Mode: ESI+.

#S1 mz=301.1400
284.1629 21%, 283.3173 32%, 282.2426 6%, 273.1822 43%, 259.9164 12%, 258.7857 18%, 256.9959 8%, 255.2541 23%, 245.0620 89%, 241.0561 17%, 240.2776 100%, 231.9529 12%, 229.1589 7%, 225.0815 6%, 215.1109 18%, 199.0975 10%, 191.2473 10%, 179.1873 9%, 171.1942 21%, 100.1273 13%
Ion formula probably C16H22NaO4+. This scan alone may not settle the call. RT = 24.0 min

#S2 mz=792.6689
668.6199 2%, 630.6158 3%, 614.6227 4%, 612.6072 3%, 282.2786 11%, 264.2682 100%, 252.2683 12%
Likely the lipid HexCer 42:2;O2 (C48H91NO8, [M+H-H2O]+). Estimated probability 0.82. RT = 23.3 min.
Assigned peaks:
  614.6227 = C42H80NO+
  282.2786 = C18H36NO+
  264.2682 = C18H34N+
  252.2683 = C17H34N+

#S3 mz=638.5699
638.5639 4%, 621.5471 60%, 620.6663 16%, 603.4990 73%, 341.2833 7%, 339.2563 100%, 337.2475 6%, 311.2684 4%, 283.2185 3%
Ion formula probably C39H76NO5+. RT = 23.3 min

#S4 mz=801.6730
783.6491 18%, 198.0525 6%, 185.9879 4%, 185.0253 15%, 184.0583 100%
Ion formula probably C46H92N2O6P+. The selected precursor is its M+2 isotope peak. RT = 22.8 min

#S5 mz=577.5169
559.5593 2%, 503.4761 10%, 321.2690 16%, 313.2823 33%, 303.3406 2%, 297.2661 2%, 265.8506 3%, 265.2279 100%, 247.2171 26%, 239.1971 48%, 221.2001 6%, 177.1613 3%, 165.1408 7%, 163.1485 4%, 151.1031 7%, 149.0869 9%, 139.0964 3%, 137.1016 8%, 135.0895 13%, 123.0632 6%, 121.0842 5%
Ion formula probably C37H69O4+. This scan alone may not settle the call. Some main peaks are unassigned, so the spectrum may be mixed. RT = 23.1 min

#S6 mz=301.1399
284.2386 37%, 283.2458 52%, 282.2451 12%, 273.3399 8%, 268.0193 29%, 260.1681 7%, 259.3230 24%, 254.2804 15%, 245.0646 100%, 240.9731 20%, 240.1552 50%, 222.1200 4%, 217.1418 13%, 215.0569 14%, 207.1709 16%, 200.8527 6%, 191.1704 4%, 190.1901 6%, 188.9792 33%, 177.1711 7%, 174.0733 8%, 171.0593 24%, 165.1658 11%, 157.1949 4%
Ion formula probably C16H22NaO4+. This scan alone may not settle the call. RT = 23.6 min

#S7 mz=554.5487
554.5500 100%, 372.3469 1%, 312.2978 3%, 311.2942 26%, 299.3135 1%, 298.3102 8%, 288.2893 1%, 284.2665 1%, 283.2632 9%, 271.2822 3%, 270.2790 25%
Ion formula probably C35H72NO3+. This scan alone may not settle the call. Estimated probability 0.88. RT = 24.1 min.
Assigned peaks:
  554.5500 = C35H72NO3+ (precursor)
  311.2942 = C20H39O2+
  298.3102 = C19H40NO+
  283.2632 = C18H35O2+
  270.2790 = C17H36NO+

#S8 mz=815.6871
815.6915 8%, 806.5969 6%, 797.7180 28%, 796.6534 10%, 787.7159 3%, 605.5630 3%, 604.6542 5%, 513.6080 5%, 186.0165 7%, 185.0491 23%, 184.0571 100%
Ion formula probably C47H94N2O6P+. The selected precursor is its M+2 isotope peak. RT = 23.1 min

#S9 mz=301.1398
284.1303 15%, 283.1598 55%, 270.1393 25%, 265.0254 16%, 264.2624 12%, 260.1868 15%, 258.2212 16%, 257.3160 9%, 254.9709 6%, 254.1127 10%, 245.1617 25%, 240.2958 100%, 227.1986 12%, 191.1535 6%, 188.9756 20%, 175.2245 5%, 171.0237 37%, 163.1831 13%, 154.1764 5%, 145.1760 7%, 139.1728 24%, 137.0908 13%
Ion formula probably C16H22NaO4+. This scan alone may not settle the call. RT = 22.9 min

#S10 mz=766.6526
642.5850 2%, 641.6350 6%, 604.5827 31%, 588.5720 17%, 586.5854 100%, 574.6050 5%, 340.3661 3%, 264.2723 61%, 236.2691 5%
Composition C46H88NO7+; not identified further. This scan alone may not settle the call. RT = 23.4 min

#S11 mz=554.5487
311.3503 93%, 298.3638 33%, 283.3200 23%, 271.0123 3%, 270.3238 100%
Ion formula probably C35H72NO3+. This scan alone may not settle the call. RT = 23.9 min

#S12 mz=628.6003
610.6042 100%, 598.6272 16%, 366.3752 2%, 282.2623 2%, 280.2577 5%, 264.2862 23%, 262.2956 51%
Composition C42H78NO2+; not identified further. This scan alone may not settle the call. Some main peaks are unassigned, so the spectrum may be mixed. RT = 23.5 min

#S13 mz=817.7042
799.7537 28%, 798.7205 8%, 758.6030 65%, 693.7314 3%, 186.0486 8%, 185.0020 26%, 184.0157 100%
Ion formula probably C55H93O4+. RT = 24.2 min

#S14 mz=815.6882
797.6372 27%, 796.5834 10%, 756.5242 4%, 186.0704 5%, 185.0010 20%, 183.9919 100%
A weak lead: SM 42:2;O2, C47H93N2O6P, [M+H]+. The selected precursor is its M+2 isotope peak. Estimated probability 0.65. RT = 23.3 min

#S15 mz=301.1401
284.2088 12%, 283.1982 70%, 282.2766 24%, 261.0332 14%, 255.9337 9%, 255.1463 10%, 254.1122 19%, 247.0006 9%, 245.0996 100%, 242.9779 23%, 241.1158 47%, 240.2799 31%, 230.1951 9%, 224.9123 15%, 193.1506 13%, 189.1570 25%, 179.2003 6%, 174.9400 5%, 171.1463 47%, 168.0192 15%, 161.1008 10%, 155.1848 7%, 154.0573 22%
Ion formula probably C16H22NaO4+. This scan alone may not settle the call. RT = 24.2 min

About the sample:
Species: Homo sapiens
Preparation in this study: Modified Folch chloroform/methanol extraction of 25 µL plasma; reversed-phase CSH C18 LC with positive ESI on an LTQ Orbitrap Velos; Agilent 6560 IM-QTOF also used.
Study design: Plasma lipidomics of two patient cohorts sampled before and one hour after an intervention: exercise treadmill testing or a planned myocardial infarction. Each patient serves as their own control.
Extract: modified Folch chloroform/methanol
Method: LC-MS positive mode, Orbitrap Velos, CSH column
Material: plasma
Dataset: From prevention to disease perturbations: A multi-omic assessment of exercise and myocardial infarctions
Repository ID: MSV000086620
